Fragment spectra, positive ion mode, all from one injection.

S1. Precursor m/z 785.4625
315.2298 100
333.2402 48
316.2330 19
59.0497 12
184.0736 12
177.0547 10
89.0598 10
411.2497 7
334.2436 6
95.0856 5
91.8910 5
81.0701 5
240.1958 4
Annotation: Fragments with one fitting formula: 95.0856 C7H11+, 89.0598 C4H9O2+, 59.0497 C3H7O+. Retention time: 277 s.

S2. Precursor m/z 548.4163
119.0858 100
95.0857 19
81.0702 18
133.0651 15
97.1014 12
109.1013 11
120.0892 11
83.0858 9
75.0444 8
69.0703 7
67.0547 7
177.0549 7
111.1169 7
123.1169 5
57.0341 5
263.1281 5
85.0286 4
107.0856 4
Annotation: Formula candidates: C29H58NO8+, score 0.74. If C29H58NO8+: peaks explained: 263.1281 C15H19O4+, 177.0549 C10H9O3+, 133.0651 C9H9O+, 123.1169 C9H15+, 119.0858 C9H11+, 111.1169 C8H15+, 109.1013 C8H13+, 107.0856 C8H11+, 97.1014 C7H13+, 95.0857 C7H11+, 85.0286 C4H5O2+, 83.0858 C6H11+, 81.0702 C6H9+, 75.0444 C3H7O2+, 69.0703 C5H9+, 67.0547 C5H7+, 57.0341 C3H5O+. Retention time: 391 s.

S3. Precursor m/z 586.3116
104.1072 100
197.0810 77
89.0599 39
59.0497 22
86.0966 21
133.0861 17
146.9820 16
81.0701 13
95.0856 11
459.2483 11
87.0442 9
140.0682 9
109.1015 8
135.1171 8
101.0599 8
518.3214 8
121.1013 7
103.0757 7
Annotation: Fragments with one fitting formula: 109.1015 C8H13+, 104.1072 C5H14NO+, 103.0757 C5H11O2+, 101.0599 C5H9O2+, 95.0856 C7H11+, 89.0599 C4H9O2+, 87.0442 C4H7O2+, 86.0966 C5H12N+, 81.0701 C6H9+, 59.0497 C3H7O+. Often a marker: 104.1072 (choline), 89.0599 (polyethylene glycol unit), 86.0966 (leucine or isoleucine immonium); isomers are possible. Retention time: 307 s.

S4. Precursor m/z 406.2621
126.0221 100 C2H8NO3S+
149.0964 48 C10H13O+
189.1276 28 C13H17O+
81.0702 22 C6H9+
95.0856 21 C7H11+
151.0756 20 C9H11O2+
109.1013 17 C8H13+
107.0857 16 C8H11+
69.0703 15 C5H9+
114.0917 15 C6H12NO+
57.0704 14 C4H9+
135.1170 12
93.0701 12 C7H9+
119.0856 12 C9H11+
71.0859 12 C5H11+
161.1324 12 C12H17+
121.1015 11
131.1182 11
Annotation: Ion C20H40NO5S+, likely [M+H]+ of C20H39NO5S; structure open. (p = 0.77). Retention time: 286 s.

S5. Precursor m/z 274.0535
260.0380 100 C13H10NO3S+ (loss of CH2)
60.0449 21 C2H6NO+
256.2639 19
274.0535 14 C14H12NO3S+ (precursor)
261.0415 14
191.1068 10
227.1282 9
163.1119 8
181.1225 8
214.0323 7 C12H8NOS+ (loss of C2H4O2)
67.0547 7 C5H7+
95.0857 7
109.1014 6
149.0964 6
153.1276 6
81.0701 6
209.1176 5
133.1014 5
Annotation: Ion C14H12NO3S+, likely [M+H]+ of C14H11NO3S; structure open. (p = 0.89). Retention time: 261 s.

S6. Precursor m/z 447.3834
149.0963 100 C10H13O+
189.1276 89 C13H17O+
81.0701 16 C6H9+
153.0549 16 C8H9O3+
175.1119 16 C12H15O+
203.1433 16 C14H19O+
190.1308 15
150.0997 14
95.0856 11 C7H11+
109.1015 9 C8H13+
69.0703 8 C5H9+
121.1015 7
107.0858 6 C8H11+
151.0757 6 C9H11O2+
107.0493 5 C7H7O+
191.1067 5 C12H15O2+
123.1168 5 C9H15+
168.1023 5
Annotation: Ion C29H51O3+, likely [M+H]+ of C29H50O3; structure open. Class: Prenol lipids. (p = 0.81). Retention time: 319 s.
Candidates for C29H50O3 [M+H]+, with the chance of each: Tocopherylquinone, CC1=C(C)C(=O)C(CCC(C)(O)CCCC(C)CCCC(C)CCCC(C)C)=C(C)C1=O (30%); Cc1c(C)c2c(c(C)c1O)CCC(C)(CCCC(C)CCCC(C)CCCC(C)(C)O)O2 (8%); Cc1c(C)c2c(c(C)c1O)CCC(C)(CCCC(C)CCCC(C)CCC(O)C(C)C)O2 (3%); Cc1cc(C)c2c(c1C)OC(C)(CCCC(C)CCCC(C)(O)CCCC(C)(C)O)CC2 (in silico) (3%); not listed (56%)

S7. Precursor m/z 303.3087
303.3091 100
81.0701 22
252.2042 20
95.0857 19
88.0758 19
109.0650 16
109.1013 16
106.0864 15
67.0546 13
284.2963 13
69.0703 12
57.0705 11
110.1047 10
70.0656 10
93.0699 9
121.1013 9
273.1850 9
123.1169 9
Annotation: Fragments with one fitting formula: 95.0857 C7H11+, 93.0699 C7H9+, 88.0758 C4H10NO+, 81.0701 C6H9+, 70.0656 C4H8N+, 69.0703 C5H9+, 67.0546 C5H7+. Often a marker: 70.0656 (proline immonium); isomers are possible. Retention time: 277 s.

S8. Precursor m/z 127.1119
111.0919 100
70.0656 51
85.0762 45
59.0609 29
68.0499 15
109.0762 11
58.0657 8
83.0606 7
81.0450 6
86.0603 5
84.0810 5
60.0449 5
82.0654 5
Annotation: Fragments with one fitting formula: 111.0919 C6H11N2+, 85.0762 C4H9N2+, 84.0810 C5H10N+, 83.0606 C4H7N2+, 70.0656 C4H8N+, 68.0499 C4H6N+, 59.0609 C2H7N2+. Often a marker: 70.0656 (proline immonium); isomers are possible. Retention time: 439 s.

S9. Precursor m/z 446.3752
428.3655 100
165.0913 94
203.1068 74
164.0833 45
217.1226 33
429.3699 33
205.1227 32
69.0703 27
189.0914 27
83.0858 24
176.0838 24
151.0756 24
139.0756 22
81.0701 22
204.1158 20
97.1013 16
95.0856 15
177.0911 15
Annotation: Mass differences fit H2O to 428.3655. Fragments with one fitting formula: 165.0913 C10H13O2+, 151.0756 C9H11O2+, 139.0756 C8H11O2+, 97.1013 C7H13+, 95.0856 C7H11+, 83.0858 C6H11+, 81.0701 C6H9+, 69.0703 C5H9+. Formula candidates: C27H48N3O2+, score 0.38. Retention time: 481 s.

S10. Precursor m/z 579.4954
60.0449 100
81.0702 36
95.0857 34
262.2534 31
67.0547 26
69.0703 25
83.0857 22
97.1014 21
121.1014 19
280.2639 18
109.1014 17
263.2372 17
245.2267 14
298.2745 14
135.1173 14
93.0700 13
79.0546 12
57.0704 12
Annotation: Fragments with one fitting formula: 109.1014 C8H13+, 97.1014 C7H13+, 95.0857 C7H11+, 93.0700 C7H9+, 83.0857 C6H11+, 81.0702 C6H9+, 79.0546 C6H7+, 69.0703 C5H9+, 67.0547 C5H7+, 60.0449 C2H6NO+, 57.0704 C4H9+. Formula candidates: C31H67N2O7+, score 0.10. Retention time: 465 s.

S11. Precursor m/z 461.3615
189.1276 100 C13H17O+
149.0963 100 C10H13O+
175.1120 24 C12H15O+
151.0755 21 C9H11O2+
109.1014 16 C8H13+
190.1309 16
95.0856 14 C7H11+
203.1432 13 C14H19O+
150.0996 12
81.0701 11 C6H9+
191.1068 10 C12H15O2+
135.1170 9
107.0857 9 C8H11+
123.1170 9 C9H15+
149.1327 7 C11H17+
121.1013 6
93.0701 6 C7H9+
69.0703 5 C5H9+
Annotation: Best ion formula, uncertain: C29H49O4+. (p = 0.70). Retention time: 314 s.

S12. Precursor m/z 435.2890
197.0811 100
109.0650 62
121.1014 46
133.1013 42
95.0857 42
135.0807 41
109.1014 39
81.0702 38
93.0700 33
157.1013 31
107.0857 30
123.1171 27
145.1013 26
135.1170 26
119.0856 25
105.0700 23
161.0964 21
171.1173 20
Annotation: Fragments with one fitting formula: 171.1173 C13H15+, 157.1013 C12H13+, 145.1013 C11H13+, 135.0807 C9H11O+, 123.1171 C9H15+, 119.0856 C9H11+, 109.1014 C8H13+, 109.0650 C7H9O+, 107.0857 C8H11+, 105.0700 C8H9+, 95.0857 C7H11+, 93.0700 C7H9+, 81.0702 C6H9+. Formula candidates: C21H43N2O5S+, score 0.33. Retention time: 331 s.

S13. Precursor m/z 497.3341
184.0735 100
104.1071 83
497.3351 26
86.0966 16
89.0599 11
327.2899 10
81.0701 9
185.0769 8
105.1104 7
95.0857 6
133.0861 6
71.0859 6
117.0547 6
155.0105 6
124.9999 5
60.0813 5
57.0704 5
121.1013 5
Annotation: Fragments with one fitting formula: 117.0547 C5H9O3+, 104.1071 C5H14NO+, 95.0857 C7H11+, 89.0599 C4H9O2+, 86.0966 C5H12N+, 81.0701 C6H9+, 71.0859 C5H11+, 60.0813 C3H10N+. Often a marker: 104.1071 (choline); isomers are possible. Retention time: 332 s.

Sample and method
Organism: Mus musculus
Instrument: Q Exactive
Method: C18 positive mode DDA Q Exactive
Material: feces
Dataset: Maternal Infant Mouse Antibiotics
